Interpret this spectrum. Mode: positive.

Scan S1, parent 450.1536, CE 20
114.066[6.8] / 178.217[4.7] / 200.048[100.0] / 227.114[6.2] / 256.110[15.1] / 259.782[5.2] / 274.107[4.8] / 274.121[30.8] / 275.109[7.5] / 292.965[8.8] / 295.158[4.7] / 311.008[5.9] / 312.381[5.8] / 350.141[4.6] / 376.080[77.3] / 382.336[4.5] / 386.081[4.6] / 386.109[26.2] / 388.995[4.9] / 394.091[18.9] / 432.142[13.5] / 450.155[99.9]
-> Tentative composition C19H29ClNO9+. Another ion of the same compound would help confirm this. Confidence 0.77.
Fragment ions: m/z 200.048 C9H11ClNO2+; m/z 256.110 C13H19ClNO2+; m/z 274.107 C9H21ClNO6+; m/z 274.121 C13H21ClNO3+; m/z 376.080 C15H19ClNO8+; m/z 394.091 C15H21ClNO9+; m/z 432.142 C19H27ClNO8+; m/z 450.155 precursor

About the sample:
Species named by the depositors: Homo sapiens
Title: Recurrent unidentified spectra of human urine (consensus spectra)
